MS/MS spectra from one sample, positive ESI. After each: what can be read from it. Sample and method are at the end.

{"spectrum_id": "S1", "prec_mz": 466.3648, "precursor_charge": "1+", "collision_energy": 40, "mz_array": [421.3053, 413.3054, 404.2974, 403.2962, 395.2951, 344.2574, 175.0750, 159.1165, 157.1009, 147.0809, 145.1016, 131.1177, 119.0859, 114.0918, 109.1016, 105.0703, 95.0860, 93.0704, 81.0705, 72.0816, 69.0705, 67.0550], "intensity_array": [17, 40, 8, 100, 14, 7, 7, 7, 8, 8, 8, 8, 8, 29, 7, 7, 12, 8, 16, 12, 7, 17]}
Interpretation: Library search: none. Formula candidates: C26H48N3O4+, score 0.34. Fragments with one fitting formula: 145.1016 C11H13+, 119.0859 C9H11+, 114.0918 C6H12NO+, 109.1016 C8H13+, 105.0703 C8H9+, 95.0860 C7H11+, 93.0704 C7H9+, 81.0705 C6H9+, 72.0816 C4H10N+, 69.0705 C5H9+, 67.0550 C5H7+. RT = 5.4 min

{"spectrum_id": "S2", "prec_mz": 405.2635, "collision_energy": 40, "mz_array": [369.2421, 351.2308, 341.2483, 333.2212, 175.1123, 159.1169, 147.1167, 145.1013, 133.1013, 131.0858, 126.0219, 123.0806, 121.1016, 119.0859, 107.0860, 105.0704, 95.0861, 93.0704, 91.0547, 81.0706, 79.0550, 67.0550], "intensity_array": [49, 100, 12, 35, 15, 12, 12, 16, 13, 10, 29, 11, 10, 18, 17, 17, 26, 18, 12, 22, 11, 17], "assignment": ["C24H33O3+ (2 H2O lost)", "", "C23H33O2+ (CH2O2 + H2O lost)", "C24H29O+ (H8O4 lost)", "C12H15O+", "C12H15+", "C11H15+", "C11H13+", "C10H13+", "C10H11+", "", "C8H11O+", "C9H13+", "C9H11+", "C8H11+", "C8H9+", "C7H11+", "C7H9+", "C7H7+", "C6H9+", "C6H7+", "C5H7+"]}
Interpretation: C24H37O5+; most likely C24H36O5 as [M+H]+. No structure assigned. Class: Steroids and steroid derivatives. RT = 5.5 min.
Possible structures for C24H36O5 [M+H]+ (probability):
6,7-diketolithocholic acid, CC(CCC(=O)O)C1CCC2C3C(=O)C(=O)C4CC(O)CCC4(C)C3CCC12C 7%
2beta,3beta-Dihydroxy-6-oxo-5alpha-chol-7-en-24-oic acid, CC(CCC(=O)O)C1CCC2C3=CC(=O)C4CC(O)C(O)CC4(C)C3CCC21C 4%
none of these 89%

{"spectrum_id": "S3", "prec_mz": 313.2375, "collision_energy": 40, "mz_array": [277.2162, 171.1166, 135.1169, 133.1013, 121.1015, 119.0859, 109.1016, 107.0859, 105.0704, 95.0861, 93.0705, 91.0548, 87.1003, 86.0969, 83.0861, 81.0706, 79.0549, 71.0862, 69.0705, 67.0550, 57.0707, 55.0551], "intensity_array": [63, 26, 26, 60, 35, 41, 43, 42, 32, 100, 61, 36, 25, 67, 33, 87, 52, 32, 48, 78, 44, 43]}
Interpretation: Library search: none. No confident formula. Losses from the precursor: 2 H2O to 277.2162. Fragments with one fitting formula: 135.1169 C10H15+, 121.1015 C9H13+, 109.1016 C8H13+, 107.0859 C8H11+, 105.0704 C8H9+, 95.0861 C7H11+, 93.0705 C7H9+, 91.0548 C7H7+, 86.0969 C5H12N+, 83.0861 C6H11+, 81.0706 C6H9+, 79.0549 C6H7+, 71.0862 C5H11+, 69.0705 C5H9+, 67.0550 C5H7+, 57.0707 C4H9+, 55.0551 C4H7+. Often a marker: 91.0548 (benzyl or tropylium), 86.0969 (leucine or isoleucine immonium); isomers are possible. RT = 5.4 min

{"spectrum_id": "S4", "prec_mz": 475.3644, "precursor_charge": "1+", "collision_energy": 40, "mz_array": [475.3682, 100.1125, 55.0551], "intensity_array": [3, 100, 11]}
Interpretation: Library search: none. Formula candidates: C27H47N4O3+, score 0.72. If right, neutral C27H46N4O3, [M+H]+. If C27H47N4O3+: assigned ions: 100.1125 C6H14N+, 55.0551 C4H7+. RT = 5.4 min

{"spectrum_id": "S5", "prec_mz": 84.0813, "precursor_charge": "1+", "collision_energy": 40, "mz_array": [84.0813, 82.0660, 69.0580, 68.0582, 68.0503, 67.0551, 65.0393, 57.0708, 56.0503, 55.0550], "intensity_array": [100, 1, 7, 1, 1, 32, 2, 3, 16, 1], "assignment": ["C5H10N+ (precursor)", "", "", "", "", "C5H7+ (NH3 lost)", "", "C4H9+ (HCN lost)", "C3H6N+ (C2H4 lost)", ""]}
Interpretation: C5H10N+; most likely C5H9N as [M+H]+. No structure assigned. RT = 5.3 min

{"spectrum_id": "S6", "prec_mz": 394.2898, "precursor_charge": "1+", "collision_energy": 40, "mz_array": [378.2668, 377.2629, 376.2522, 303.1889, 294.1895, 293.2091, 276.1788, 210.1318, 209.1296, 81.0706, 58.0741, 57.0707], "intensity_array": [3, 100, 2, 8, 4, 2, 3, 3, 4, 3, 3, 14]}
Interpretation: Tentative composition C21H37N4O3+. What was isolated is the M+1 isotope of that ion. RT = 5.5 min

{"spectrum_id": "S7", "prec_mz": 403.2957, "precursor_charge": "1+", "collision_energy": 40, "mz_array": [403.2961, 344.2574, 273.1850, 255.1748, 245.1902, 175.0756, 163.0754, 161.0962, 151.0751, 147.0809, 143.0859, 135.0808, 131.1178, 129.0703, 114.0918, 105.0703, 91.0547, 81.0705, 79.0550, 72.0816, 69.0707, 67.0550], "intensity_array": [100, 11, 16, 7, 9, 15, 10, 8, 9, 24, 7, 8, 19, 11, 32, 8, 10, 27, 7, 14, 9, 32], "assignment": ["C24H39N2O3+ (precursor)", "", "C18H25O2+", "C18H23O+", "C17H25O+", "C11H11O2+", "C10H11O2+", "C11H13O+", "C9H11O2+", "C10H11O+", "C11H11+", "C9H11O+", "C6H15N2O+", "C10H9+", "C6H12NO+", "C8H9+", "C7H7+", "C6H9+", "C6H7+", "C4H10N+", "C5H9+", "C5H7+"]}
Interpretation: Tentative composition C24H39N2O3+. RT = 5.4 min

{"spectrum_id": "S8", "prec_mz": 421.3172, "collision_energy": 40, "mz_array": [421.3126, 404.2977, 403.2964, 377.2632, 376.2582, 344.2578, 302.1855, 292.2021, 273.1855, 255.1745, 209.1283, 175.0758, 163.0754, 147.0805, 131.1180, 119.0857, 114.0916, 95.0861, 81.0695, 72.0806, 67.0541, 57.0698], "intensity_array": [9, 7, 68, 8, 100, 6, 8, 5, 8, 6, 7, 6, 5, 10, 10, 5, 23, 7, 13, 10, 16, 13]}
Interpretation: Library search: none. No confident formula. Fragments with one fitting formula: 95.0861 C7H11+, 81.0695 C6H9+, 72.0806 C4H10N+, 67.0541 C5H7+, 57.0698 C4H9+. The spectrum may be mixed. RT = 5.4 min

{"spectrum_id": "S9", "prec_mz": 469.3316, "precursor_charge": "1+", "collision_energy": 40, "mz_array": [469.3380, 451.3242, 423.3281, 187.1481, 185.1325, 173.1326, 161.1322, 159.1166, 157.1011, 149.0961, 147.1167, 145.1017, 135.1168, 133.1013, 121.1015, 119.0859, 109.1017, 107.0859, 105.0703, 95.0861, 93.0705, 81.0706], "intensity_array": [39, 53, 41, 32, 44, 37, 43, 69, 34, 37, 43, 48, 39, 42, 49, 65, 46, 62, 48, 100, 50, 45], "assignment": ["C30H45O4+ (precursor)", "C30H43O3+ (H2O lost)", "C29H43O2+ (CH2O2 lost)", "C14H19+", "C14H17+", "C13H17+", "C12H17+", "C12H15+", "C12H13+", "C10H13O+", "C11H15+", "C11H13+", "C10H15+", "C10H13+", "C9H13+", "C9H11+", "C8H13+", "C8H11+", "C8H9+", "C7H11+", "C7H9+", "C6H9+"]}
Interpretation: C30H45O4+; most likely C30H44O4 as [M+H]+. No structure assigned. Class: Prenol lipids. RT = 5.4 min

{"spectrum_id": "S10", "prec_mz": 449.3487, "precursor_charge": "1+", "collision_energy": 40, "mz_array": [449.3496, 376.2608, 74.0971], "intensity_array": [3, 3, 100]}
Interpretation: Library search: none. Formula candidates: C25H45N4O3+, score 0.86. If right, neutral C25H44N4O3, [M+H]+. Fragments with one fitting formula: 74.0971 C4H12N+. RT = 5.5 min

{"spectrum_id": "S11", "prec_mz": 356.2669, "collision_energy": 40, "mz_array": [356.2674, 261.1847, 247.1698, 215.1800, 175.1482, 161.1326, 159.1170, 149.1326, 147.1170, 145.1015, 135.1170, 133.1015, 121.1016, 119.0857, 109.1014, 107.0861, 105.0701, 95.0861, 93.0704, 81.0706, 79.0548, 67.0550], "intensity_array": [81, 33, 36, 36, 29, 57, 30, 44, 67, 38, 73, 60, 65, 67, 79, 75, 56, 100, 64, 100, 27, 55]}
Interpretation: The ion is C24H35O2+. Class: Steroids and steroid derivatives. What was isolated is the M+1 isotope of that ion. RT = 5.5 min

{"spectrum_id": "S12", "prec_mz": 443.2882, "precursor_charge": "1+", "collision_energy": 40, "mz_array": [443.2874, 425.2718, 235.1050, 181.0955, 175.1121, 161.1323, 159.1173, 153.1000, 149.0961, 135.0810, 121.1019, 119.0858, 109.1016, 107.0861, 105.0704, 95.0860, 93.0702, 81.0706], "intensity_array": [100, 1, 4, 1, 1, 1, 1, 4, 2, 1, 1, 1, 1, 1, 1, 1, 1, 1], "assignment": ["C24H40N2NaO4+ (precursor)", "", "", "C7H14N2NaO2+", "C12H15O+", "C12H17+", "C12H15+", "C6H14N2NaO+", "C10H13O+", "C9H11O+", "C9H13+", "C9H11+", "C8H13+", "C8H11+", "C8H9+", "C7H11+", "C7H9+", "C6H9+"]}
Interpretation: C24H40N2NaO4+; most likely C24H40N2O4 as [M+Na]+. No structure assigned. This ion alone may not settle the call. RT = 5.4 min

{"spectrum_id": "S13", "prec_mz": 421.3060, "precursor_charge": "1+", "collision_energy": 40, "mz_array": [421.3088, 403.2962, 376.2580, 344.2577, 273.1851, 255.1753, 245.1902, 175.0750, 163.0755, 147.0804, 131.1178, 129.0703, 114.0919, 109.1019, 105.0702, 95.0861, 91.0548, 81.0706, 72.0816, 69.0706, 67.0550, 57.0707], "intensity_array": [9, 100, 48, 8, 10, 8, 6, 7, 6, 11, 14, 6, 32, 6, 6, 8, 6, 16, 16, 6, 22, 9], "assignment": ["C24H41N2O4+ (precursor)", "C24H39N2O3+ (H2O lost)", "", "", "C18H25O2+", "", "C17H25O+", "C11H11O2+", "C10H11O2+", "C10H11O+", "C6H15N2O+", "C10H9+", "C6H12NO+", "C8H13+", "C8H9+", "C7H11+", "C7H7+", "C6H9+", "C4H10N+", "C5H9+", "C5H7+", "C4H9+"]}
Interpretation: C24H41N2O4+; most likely C24H40N2O4 as [M+H]+. No structure assigned. This scan alone may not settle the call. RT = 5.4 min

{"spectrum_id": "S14", "prec_mz": 315.2531, "precursor_charge": "1+", "collision_energy": 40, "mz_array": [297.2435, 279.2316, 261.2223, 243.2102, 161.1322, 135.1168, 131.0856, 123.1172, 121.1015, 119.0859, 109.1016, 107.0860, 105.0703, 95.0861, 93.0704, 91.0549, 83.0861, 81.0706, 79.0551, 69.0705, 67.0550, 55.0551], "intensity_array": [19, 100, 25, 12, 11, 15, 11, 18, 23, 15, 40, 19, 12, 83, 30, 12, 15, 85, 21, 32, 64, 19], "assignment": ["C18H33O3+ (H2O lost)", "C18H31O2+ (2 H2O lost)", "C18H29O+ (3 H2O lost)", "", "C12H17+", "C10H15+", "C10H11+", "C9H15+", "C9H13+", "C9H11+", "C8H13+", "C8H11+", "C8H9+", "C7H11+", "C7H9+", "C7H7+", "C6H11+", "C6H9+", "C6H7+", "C5H9+", "C5H7+", "C4H7+"]}
Interpretation: Tentatively the lipid FA 18:1;O2 (C18H34O4, [M+H]+). RT = 5.4 min

{"spectrum_id": "S15", "prec_mz": 492.3682, "precursor_charge": "1+", "collision_energy": 40, "mz_array": [474.3575, 457.3495, 456.3487, 339.2682, 321.2591, 215.1799, 200.1284, 159.1172, 147.1171, 135.1171, 133.1015, 121.1017, 119.0856, 118.0865, 109.1015, 107.0862, 105.0703, 101.0604, 100.0763, 95.0863, 93.0703, 81.0705], "intensity_array": [17, 6, 68, 7, 4, 5, 6, 4, 5, 4, 5, 5, 6, 19, 4, 8, 5, 10, 100, 6, 5, 6], "assignment": ["C29H48NO4+ (H2O lost)", "", "C29H46NO3+ (2 H2O lost)", "", "", "C16H23+", "C10H18NO3+", "C12H15+", "C11H15+", "C10H15+", "C10H13+", "C9H13+", "C9H11+", "C5H12NO2+", "C8H13+", "C8H11+", "C8H9+", "C5H9O2+", "C5H10NO+", "C7H11+", "C7H9+", "C6H9+"]}
Interpretation: [M+H]+ of C29H49NO5; probably Val-DCA, CC(C)C(NC(=O)CCC(C)C1CCC2C3CCC4CC(O)CCC4(C)C3CC(O)C12C)C(=O)O or a near isomer. Class: Steroids and steroid derivatives. RT = 5.4 min

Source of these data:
Organism or sample type: Mus musculus
Acquired on: ABI Sciex 5600 TripleTOF
Sample metadata: treatment: ovariectomy plus saline injection; material: Feces; chromatography: Reversed phase; ACQUITY UPLC BEH C18 (100 x 2.1mm,1.7um); sample source: feces
Study: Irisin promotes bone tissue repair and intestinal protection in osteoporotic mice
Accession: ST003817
